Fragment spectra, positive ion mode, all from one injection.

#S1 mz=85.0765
strong (>30%): 85.077 [precursor]
medium (5-30%): 68.050 [C4H6N+] 58.066 [C3H8N+]
weak (<5%): 61.077 57.058 56.050 [C3H6N+] 56.012
Call: C4H9N2+; most likely C4H8N2 as [M+H]+. No structure assigned. Estimated probability 0.71. tR 10.3 min.
Structure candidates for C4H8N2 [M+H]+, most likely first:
4-aminobutanenitrile, N#CCCCN (6%)
2-methylpropane-1,3-diimine, CC(C=N)C=N (4%)
none of these (90%)

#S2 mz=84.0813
strong (>30%): 84.081 [precursor]
medium (5-30%): 69.058 56.050 [C3H6N+]
weak (<5%): 82.066 68.050 [C4H6N+] 66.913 57.053 55.055 [C4H7+]
Call: C5H10N+; most likely C5H9N as [M+H]+. No structure assigned. Estimated probability 0.71. tR 10.3 min.
Structure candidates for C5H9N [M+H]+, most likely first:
Pentanenitrile, CCCCC#N (12%)
N-ethylcyclopropen-1-amine, CCNC1=CC1 (4%)
none of these (84%)

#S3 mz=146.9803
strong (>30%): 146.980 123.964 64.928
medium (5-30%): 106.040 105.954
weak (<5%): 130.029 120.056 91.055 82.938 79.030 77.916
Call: Reads as magnesium adduct ion (MgC2H4N2O2Cl+). Estimated probability 0.69. tR 10.3 min.

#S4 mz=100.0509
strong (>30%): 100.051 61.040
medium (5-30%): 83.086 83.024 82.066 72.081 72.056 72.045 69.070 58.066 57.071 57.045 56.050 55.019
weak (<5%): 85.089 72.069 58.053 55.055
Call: Tentative composition C3H6N3O+. The call may need more than this one scan. tR 10.3 min.

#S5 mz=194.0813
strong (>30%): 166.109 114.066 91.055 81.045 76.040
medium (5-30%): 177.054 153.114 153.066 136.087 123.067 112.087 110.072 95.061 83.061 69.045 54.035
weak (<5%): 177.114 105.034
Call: Likely Phenylacetylglycine, O=C(O)CNC(=O)Cc1ccccc1 (C10H11NO3, [M+H]+). tR 10.4 min.

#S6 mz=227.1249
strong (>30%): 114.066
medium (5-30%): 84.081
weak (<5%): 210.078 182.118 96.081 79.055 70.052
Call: Possibly a dimer of the ion at 114.066. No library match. Tentative formulas, best first: C8H15N6O2+ (86% of fragment height). By mass alone: 114.066 C4H8N3O+. tR 10.4 min.

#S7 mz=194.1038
strong (>30%): 166.109 [C7H12N5+] 114.066 [C4H8N3O+] 91.055 81.045 [C4H5N2+] 76.040
medium (5-30%): 194.107 177.114 177.055 153.113 136.087 [C7H10N3+] 123.067 [C5H7N4+] 110.071 [C5H8N3+] 109.076 [C6H9N2+] 105.034 95.061 [C5H7N2+] 83.061 [C4H7N2+] 54.035 [C3H4N+]
weak (<5%): 153.066
Call: Tentative composition C8H12N5O+. The call may need more than this one scan. Estimated probability 0.81. tR 10.5 min.

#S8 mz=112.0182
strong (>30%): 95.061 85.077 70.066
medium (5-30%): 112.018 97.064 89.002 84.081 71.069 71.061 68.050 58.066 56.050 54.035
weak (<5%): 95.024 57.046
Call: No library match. No formula scored well. tR 10.5 min.

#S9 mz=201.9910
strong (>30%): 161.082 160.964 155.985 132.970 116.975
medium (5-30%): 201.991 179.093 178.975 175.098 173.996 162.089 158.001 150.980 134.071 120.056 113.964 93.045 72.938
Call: Reads as iron adduct ion (FeC4H8N3O3+). Estimated probability 0.96. tR 10.5 min.

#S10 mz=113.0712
strong (>30%): 83.061 [C4H7N2+]
medium (5-30%): 113.071 [precursor] 96.081 95.061 [C5H7N2+] 70.066 [C4H8N+] 54.035 [C3H4N+]
weak (<5%): 96.008 85.076 72.081 72.045 71.069 71.061 71.050 70.029 [C3H4NO+] 68.050 58.066 56.050
Call: C5H9N2O+; most likely C5H8N2O as [M+H]+. No structure assigned. Estimated probability 0.76. tR 10.5 min.

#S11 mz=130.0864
strong (>30%): 130.086 [precursor] 84.081 [C5H10N+]
medium (5-30%): 84.045 [C4H6NO+]
weak (<5%): 112.076
Call: Tentatively Pipecolic acid, O=C(O)C1CCCCN1 (C6H11NO2, [M+H]+). Class: Carboxylic acids and derivatives. Estimated probability 0.61. tR 10.5 min.
Structure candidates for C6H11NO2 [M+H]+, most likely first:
Pipecolic acid, O=C(O)C1CCCCN1 (61%)
none of these (39%)

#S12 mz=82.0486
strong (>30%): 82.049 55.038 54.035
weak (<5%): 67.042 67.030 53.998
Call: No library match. No formula scored well. Precursor loses HCN to 55.038. tR 10.5 min.

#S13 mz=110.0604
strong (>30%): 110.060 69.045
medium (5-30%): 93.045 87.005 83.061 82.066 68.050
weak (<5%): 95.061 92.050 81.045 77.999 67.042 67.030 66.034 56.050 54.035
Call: The ion is C6H8NO+. May be an in-source fragment. tR 10.6 min.

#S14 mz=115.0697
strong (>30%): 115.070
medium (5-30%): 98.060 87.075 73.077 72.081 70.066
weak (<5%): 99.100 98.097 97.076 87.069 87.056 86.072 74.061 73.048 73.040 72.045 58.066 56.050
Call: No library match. No formula scored well. Precursor loses CO to 87.075. tR 10.6 min.

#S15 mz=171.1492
strong (>30%): 171.149 [precursor] 125.071 113.108 [C6H13N2+] 89.071 [C3H9N2O+] 84.045 [C4H6NO+] 72.081 [C4H10N+] 72.045 [C3H6NO+]
medium (5-30%): 154.134 154.050 130.050 126.091 [C7H12NO+] 112.076 [C6H10NO+] 111.092 [C6H11N2+] 100.076 [C5H10NO+] 97.076 [C5H9N2+] 83.086 [C6H11+] 60.056 55.055 [C4H7+]
Call: C9H19N2O+; most likely C9H18N2O as [M+H]+. No structure assigned. Estimated probability 0.84. tR 10.6 min.

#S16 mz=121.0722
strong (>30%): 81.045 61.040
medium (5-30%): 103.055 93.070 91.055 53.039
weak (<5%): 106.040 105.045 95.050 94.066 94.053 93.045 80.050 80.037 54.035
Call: Possibly a dimer of the ion at 61.040. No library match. No formula scored well. tR 10.6 min.

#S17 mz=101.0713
strong (>30%): 59.061 [C2H7N2+]
medium (5-30%): 101.071 [precursor] 60.045 [C2H6NO+]
weak (<5%): 84.081 84.069 84.045 58.074 58.066 [C3H8N+] 57.046 56.050 [C3H6N+] 55.055
Call: C4H9N2O+; most likely C4H8N2O as [M+H]+. No structure assigned. Class: Carboxylic acids and derivatives. Estimated probability 0.81. tR 10.6 min.
Structure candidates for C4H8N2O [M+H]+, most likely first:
N-(1-aminoethylidene)acetamide, CC(=O)N=C(C)N (10%)
N-(methyliminomethyl)acetamide, CN=CNC(C)=O (5%)
none of these (85%)

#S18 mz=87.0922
strong (>30%): 87.092 [precursor] 70.066 [C4H8N+]
medium (5-30%): 59.061 [C2H7N2+]
weak (<5%): 83.980 82.091 60.957 60.045
Call: C4H11N2+; most likely C4H10N2 as [M+H]+. No structure assigned. Estimated probability 0.85. tR 10.6 min.

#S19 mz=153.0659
strong (>30%): 153.066 [precursor]
medium (5-30%): 136.039 [C7H6NO2+] 126.055 [C6H8NO2+] 112.087 92.050 [C6H6N+]
weak (<5%): 136.087 135.055 [C7H7N2O+] 122.024 [C6H4NO2+] 111.092 111.080 110.072 110.060 [C6H8NO+] 108.045 [C6H6NO+] 95.061 [C5H7N2+] 85.076 80.050 [C5H6N+] 71.061 [C3H7N2+] 70.066 [C4H8N+]
Call: The ion is C7H9N2O2+. Estimated probability 0.99. tR 10.6 min.

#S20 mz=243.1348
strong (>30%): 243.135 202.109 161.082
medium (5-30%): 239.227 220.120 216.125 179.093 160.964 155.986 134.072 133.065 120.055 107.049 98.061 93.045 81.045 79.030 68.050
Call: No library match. Tentative formulas, best first: C12H15N6+ (65% of fragment height). By mass alone: 134.072 C7H8N3+, 120.055 C6H6N3+, 107.049 C7H7O+, 98.061 C5H8NO+, 93.045 C5H5N2+, 81.045 C4H5N2+, 68.050 C4H6N+. tR 10.6 min.

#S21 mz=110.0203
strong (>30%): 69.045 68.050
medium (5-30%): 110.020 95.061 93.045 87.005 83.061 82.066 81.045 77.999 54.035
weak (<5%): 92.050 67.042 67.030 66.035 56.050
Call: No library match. No formula scored well. By mass alone: 54.035 C3H4N+. tR 10.6 min.

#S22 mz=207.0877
strong (>30%): 207.089 [precursor]
medium (5-30%): 179.093 [C8H11N4O+] 165.114 161.082 [C8H9N4+] 148.086 [C8H10N3+] 137.082 [C6H9N4+] 136.087 [C7H10N3+] 134.071 [C7H8N3+] 132.053 122.072 [C6H8N3+] 120.056 [C6H6N3+] 119.061 [C7H7N2+] 115.964 112.086 111.092 [C6H11N2+] 109.076 [C6H9N2+] 108.045 [C6H6NO+] 95.061 [C5H7N2+]
Call: C9H11N4O2+; most likely C9H10N4O2 as [M+H]+. No structure assigned. Estimated probability 0.81. tR 10.6 min.

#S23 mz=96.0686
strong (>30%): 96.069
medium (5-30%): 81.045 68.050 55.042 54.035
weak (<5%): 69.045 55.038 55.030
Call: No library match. No formula scored well. By mass alone: 81.045 C4H5N2+, 69.045 C3H5N2+, 68.050 C4H6N+, 55.030 C2H3N2+, 54.035 C3H4N+. tR 10.7 min.

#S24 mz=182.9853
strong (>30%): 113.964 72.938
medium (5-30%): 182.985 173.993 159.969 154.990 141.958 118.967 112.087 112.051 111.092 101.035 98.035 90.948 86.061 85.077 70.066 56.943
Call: Reads as iron adduct ion (FeC5H7N2O2+). Estimated probability 0.89. tR 10.7 min.

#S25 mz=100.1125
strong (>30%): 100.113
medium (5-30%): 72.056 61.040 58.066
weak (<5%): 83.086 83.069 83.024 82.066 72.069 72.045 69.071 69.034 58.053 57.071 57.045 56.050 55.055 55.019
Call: Tentative composition C6H14N+. tR 10.7 min.

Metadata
MS platform: Q Exactive Plus
Preparation in this study: Compound spotted (50 uL, 10 uM), swabbed, extracted immediately in 50% ethanol; LC-MS on Q Exactive Plus, positive mode.
Run type: standard
Material: carnitine standard
Method: positive mode, Q Exactive Plus
Project: Swab revision data redo 11 22 2022 backup data
Keywords: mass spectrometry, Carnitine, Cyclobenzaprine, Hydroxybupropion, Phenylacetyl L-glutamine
